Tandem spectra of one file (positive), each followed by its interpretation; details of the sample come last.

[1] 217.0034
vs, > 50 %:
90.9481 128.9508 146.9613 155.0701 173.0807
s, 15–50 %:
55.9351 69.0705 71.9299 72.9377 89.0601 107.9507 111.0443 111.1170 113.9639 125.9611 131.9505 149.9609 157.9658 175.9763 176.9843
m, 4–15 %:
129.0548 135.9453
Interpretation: Likely inorganic or metal-containing ion. (p = 0.80). Elutes at 71 s.

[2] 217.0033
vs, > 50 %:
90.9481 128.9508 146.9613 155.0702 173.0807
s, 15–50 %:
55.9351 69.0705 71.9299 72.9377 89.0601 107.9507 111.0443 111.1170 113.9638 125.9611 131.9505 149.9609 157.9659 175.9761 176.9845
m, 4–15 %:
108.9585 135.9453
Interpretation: Likely inorganic or metal-containing ion. (p = 0.80). Elutes at 72 s.

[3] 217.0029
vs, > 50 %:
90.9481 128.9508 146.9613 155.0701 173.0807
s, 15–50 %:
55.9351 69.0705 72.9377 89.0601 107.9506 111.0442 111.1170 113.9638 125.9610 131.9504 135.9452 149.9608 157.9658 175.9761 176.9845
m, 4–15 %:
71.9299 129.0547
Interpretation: Likely inorganic or metal-containing ion. (p = 0.80). Elutes at 67 s.

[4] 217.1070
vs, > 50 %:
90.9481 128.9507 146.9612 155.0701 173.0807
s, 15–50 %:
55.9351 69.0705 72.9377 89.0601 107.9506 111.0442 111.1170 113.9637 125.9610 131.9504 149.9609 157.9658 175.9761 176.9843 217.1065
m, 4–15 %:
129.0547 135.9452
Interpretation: Ion formula probably C10H17O5+. A better scan would help confirm this. Much of the strong signal is not assigned to this ion. Elutes at 67 s.

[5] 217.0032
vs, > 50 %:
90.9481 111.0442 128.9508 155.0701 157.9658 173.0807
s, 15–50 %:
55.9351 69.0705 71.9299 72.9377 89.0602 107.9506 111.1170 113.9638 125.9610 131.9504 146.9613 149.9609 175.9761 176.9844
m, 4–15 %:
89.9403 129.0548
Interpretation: Likely inorganic or metal-containing ion. (p = 0.80). Elutes at 70 s.

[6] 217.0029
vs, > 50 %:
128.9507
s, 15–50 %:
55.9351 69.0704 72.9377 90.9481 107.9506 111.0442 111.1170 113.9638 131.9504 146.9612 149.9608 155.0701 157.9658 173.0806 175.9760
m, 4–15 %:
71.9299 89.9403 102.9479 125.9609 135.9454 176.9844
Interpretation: Likely inorganic or metal-containing ion. (p = 0.80). Elutes at 65 s.

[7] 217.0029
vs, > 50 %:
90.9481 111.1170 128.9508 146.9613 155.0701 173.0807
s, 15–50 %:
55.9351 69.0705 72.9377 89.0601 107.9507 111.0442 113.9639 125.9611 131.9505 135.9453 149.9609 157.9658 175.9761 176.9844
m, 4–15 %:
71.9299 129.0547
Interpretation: Likely inorganic or metal-containing ion. (p = 0.80). Elutes at 66 s.

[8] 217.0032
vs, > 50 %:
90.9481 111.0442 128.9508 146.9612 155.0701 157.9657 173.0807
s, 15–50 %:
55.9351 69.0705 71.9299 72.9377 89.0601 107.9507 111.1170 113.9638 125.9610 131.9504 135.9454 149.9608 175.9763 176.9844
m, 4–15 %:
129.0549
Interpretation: Likely inorganic or metal-containing ion. (p = 0.80). Elutes at 68 s.

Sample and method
Source given for the study: environmental samples
Study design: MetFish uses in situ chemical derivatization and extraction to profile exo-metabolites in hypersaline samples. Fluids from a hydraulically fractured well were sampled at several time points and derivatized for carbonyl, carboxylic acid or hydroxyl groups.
Method: carboxylic derivatization
Data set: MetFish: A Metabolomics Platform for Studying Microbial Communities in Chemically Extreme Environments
